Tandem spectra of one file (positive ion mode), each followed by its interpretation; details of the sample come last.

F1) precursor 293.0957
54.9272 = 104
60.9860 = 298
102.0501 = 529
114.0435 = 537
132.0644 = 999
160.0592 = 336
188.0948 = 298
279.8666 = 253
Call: Ion formula C10H17N2O8+; adduct and structure open. A better scan would help confirm this. Retention 51 s.

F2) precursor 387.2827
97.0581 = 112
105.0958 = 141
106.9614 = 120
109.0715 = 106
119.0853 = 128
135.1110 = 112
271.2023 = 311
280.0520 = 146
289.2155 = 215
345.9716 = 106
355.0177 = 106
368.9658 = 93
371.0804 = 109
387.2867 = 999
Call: Fragments with one fitting formula: 135.1110 C5H15N2O2+, 119.0853 C9H11+. Retention 66 s.

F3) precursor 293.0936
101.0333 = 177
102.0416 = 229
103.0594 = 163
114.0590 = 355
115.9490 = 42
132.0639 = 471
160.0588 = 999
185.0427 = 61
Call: [M+H]+ of C10H16N2O8; best candidate, uncertain: EDTA, O=C(O)CN(CCN(CC(=O)O)CC(=O)O)CC(=O)O. Likely class: Carboxylic acids and derivatives. A better scan would help confirm this. Retention 119 s.
Possible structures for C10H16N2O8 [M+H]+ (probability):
52% EDTA, O=C(O)CN(CCN(CC(=O)O)CC(=O)O)CC(=O)O
48% not listed
Peak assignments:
185.0427 C8H9O5+ loss of C2H8N2O3
160.0588 C6H10NO4+ loss of C4H7NO4
132.0639 C5H10NO3+ loss of C5H7NO5
101.0333 C3H5N2O2+ loss of C7H12O6

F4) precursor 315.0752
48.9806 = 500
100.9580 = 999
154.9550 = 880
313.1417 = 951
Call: Best ion formula, uncertain: C10H16N2NaO8+. Another ion of the same compound would help confirm this. Retention 169 s.

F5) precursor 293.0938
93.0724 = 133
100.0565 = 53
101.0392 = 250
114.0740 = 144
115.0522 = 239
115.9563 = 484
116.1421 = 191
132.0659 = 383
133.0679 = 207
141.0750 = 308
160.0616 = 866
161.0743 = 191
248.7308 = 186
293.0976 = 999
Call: Best ion formula, uncertain: C10H17N2O8+. A better scan would help confirm this. Retention 205 s.

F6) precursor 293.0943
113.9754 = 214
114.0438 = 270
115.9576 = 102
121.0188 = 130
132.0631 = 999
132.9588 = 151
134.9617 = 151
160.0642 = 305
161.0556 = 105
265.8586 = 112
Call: Best ion formula, uncertain: C10H17N2O8+. Retention 281 s.

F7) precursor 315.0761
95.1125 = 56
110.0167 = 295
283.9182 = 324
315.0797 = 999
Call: Best ion formula, uncertain: C10H16N2NaO8+. Another ion of the same compound would help confirm this. Retention 301 s.

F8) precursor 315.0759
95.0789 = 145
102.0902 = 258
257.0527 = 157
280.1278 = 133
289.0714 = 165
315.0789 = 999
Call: Best ion formula, uncertain: C10H16N2NaO8+. Another ion of the same compound would help confirm this. Retention 333 s.

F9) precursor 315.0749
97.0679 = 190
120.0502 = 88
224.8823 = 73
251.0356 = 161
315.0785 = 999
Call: Best ion formula, uncertain: C10H16N2NaO8+. Another ion of the same compound would help confirm this. Retention 366 s.

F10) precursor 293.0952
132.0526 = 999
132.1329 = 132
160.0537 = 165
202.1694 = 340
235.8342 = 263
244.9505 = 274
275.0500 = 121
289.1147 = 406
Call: Ion formula C10H17N2O8+; adduct and structure open. A better scan would help confirm this. Some main peaks are unassigned, so the spectrum may be mixed. Retention 437 s.

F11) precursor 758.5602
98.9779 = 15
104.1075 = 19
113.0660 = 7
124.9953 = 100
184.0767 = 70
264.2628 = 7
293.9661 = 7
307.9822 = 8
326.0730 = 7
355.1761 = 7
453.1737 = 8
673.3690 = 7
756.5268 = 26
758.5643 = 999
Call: Ion formula C42H81NO8P+; adduct and structure open. Retention 472 s.

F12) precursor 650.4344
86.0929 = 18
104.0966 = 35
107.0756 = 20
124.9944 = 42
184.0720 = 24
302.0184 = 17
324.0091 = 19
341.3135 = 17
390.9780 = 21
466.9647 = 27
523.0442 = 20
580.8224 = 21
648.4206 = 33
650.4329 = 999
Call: Best ion formula, uncertain: C33H65NO9P+. Retention 500 s.

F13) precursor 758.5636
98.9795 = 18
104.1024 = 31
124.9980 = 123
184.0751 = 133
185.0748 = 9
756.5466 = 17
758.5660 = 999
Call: Ion formula C42H81NO8P+; adduct and structure open. A better scan would help confirm this. Retention 506 s.

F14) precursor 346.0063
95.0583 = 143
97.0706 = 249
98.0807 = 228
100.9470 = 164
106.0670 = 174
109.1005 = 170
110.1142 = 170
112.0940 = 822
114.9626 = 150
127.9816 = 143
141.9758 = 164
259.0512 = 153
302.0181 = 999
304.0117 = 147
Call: Mass differences fit CO2 to 302.0181. Fragments with one fitting formula: 109.1005 C8H13+. Retention 510 s.

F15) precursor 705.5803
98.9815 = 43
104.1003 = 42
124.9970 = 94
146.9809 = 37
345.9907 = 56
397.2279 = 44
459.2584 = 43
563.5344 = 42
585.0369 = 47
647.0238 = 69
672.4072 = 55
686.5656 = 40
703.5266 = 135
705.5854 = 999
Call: Best ion formula, uncertain: C39H82N2O6P+. A better scan would help confirm this. Retention 517 s.

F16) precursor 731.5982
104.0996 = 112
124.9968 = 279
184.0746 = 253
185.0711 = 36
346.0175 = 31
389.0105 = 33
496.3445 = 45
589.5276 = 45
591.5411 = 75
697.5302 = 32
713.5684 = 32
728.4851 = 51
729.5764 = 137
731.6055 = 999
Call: Best ion formula, uncertain: C41H84N2O6P+. Likely class: Sphingolipids. Retention 531 s.
Peak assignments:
731.6055 C41H84N2O6P+ precursor
589.5276 C35H74O4P+ loss of C6H10N2O2
184.0746 C12H10NO+
124.9968 C4HN2O3+

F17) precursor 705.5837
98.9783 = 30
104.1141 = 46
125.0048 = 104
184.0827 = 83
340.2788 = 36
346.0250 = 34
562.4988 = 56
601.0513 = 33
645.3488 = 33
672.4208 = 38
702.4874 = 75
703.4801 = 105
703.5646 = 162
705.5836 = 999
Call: Best ion formula, uncertain: C39H82N2O6P+. A better scan would help confirm this. Retention 549 s.

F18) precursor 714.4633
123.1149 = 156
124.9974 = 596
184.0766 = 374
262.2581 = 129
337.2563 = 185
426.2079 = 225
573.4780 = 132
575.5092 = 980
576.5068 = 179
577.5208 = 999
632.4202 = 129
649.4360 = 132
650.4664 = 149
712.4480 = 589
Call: Best ion formula, uncertain: C38H69NO9P+. Retention 550 s.

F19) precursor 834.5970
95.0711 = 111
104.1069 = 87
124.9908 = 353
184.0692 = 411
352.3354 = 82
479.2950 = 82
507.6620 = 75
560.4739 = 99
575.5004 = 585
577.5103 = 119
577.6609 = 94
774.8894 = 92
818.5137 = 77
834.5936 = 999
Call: Best ion formula, uncertain: C48H85NO8P+. A better scan would help confirm this. Retention 570 s.

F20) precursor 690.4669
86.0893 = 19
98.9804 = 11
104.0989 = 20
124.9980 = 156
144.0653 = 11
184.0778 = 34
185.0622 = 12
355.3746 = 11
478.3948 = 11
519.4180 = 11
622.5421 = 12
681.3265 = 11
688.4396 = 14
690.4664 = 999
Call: Best ion formula, uncertain: C36H69NO9P+. Retention 576 s.

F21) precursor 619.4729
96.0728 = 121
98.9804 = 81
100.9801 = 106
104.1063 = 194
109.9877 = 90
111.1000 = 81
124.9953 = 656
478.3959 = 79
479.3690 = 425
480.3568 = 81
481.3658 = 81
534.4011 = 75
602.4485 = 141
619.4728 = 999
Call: Mass differences fit NH3 to 602.4485. Fragments with one fitting formula: 104.1063 C5H14NO+. Often a marker: 104.1063 (choline); isomers are possible. Retention 585 s.

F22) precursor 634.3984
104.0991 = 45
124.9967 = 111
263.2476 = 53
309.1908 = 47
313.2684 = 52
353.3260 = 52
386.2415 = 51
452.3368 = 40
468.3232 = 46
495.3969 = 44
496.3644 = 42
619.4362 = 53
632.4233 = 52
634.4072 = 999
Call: Best ion formula, uncertain: C32H61NO9P+. A better scan would help confirm this. Retention 586 s.

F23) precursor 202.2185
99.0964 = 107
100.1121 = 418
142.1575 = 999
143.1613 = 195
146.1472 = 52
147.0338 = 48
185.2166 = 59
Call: Fragments with one fitting formula: 100.1121 C6H14N+. Retention 591 s.

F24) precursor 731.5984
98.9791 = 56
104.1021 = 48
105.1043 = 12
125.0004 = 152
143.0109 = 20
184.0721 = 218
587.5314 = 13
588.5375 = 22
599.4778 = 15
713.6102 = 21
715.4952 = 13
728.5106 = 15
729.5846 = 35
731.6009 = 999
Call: Ion formula C41H84N2O6P+; adduct and structure open. Retention 599 s.

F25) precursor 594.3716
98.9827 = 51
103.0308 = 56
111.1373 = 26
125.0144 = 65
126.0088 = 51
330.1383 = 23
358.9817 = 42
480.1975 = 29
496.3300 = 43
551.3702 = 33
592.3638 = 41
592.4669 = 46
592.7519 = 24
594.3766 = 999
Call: Candidate ion formulas, none certain: C29H57NO9P+ 0.23. Retention 612 s.

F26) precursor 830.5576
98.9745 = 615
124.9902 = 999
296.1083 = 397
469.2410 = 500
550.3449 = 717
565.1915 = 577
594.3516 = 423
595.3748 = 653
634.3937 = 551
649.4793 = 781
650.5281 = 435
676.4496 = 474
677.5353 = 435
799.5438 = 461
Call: Best ion formula, uncertain: C46H82NNaO8P+. Another ion of the same compound would help confirm this. Retention 615 s.

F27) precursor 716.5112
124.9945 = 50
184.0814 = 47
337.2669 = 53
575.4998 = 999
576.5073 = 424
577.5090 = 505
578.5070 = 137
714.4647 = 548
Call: A weak lead: PE 34:2, C39H74NO8P, [M+H]+. A better scan would help confirm this. Retention 627 s.
Peak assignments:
576.5073 C33H71NO4P+ loss of C6H4O4
575.4998 C37H67O4+ loss of C2H8NO4P

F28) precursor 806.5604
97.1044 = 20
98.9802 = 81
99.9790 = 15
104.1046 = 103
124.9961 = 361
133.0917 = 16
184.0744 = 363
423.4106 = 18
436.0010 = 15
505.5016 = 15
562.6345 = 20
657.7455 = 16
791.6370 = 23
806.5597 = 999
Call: Likely the lipid PC 38:6 (C46H80NO8P, [M+H]+). Retention 629 s.

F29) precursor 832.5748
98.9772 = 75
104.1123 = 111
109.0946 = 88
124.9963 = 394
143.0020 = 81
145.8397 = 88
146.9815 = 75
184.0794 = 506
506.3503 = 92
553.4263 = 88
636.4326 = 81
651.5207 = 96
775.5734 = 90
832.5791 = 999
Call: Ion formula C46H84NNaO8P+; adduct and structure open. Another ion of the same compound would help confirm this. Retention 642 s.

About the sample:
Instrument: micrOTOF-Q II
Run type: blank
Dataset: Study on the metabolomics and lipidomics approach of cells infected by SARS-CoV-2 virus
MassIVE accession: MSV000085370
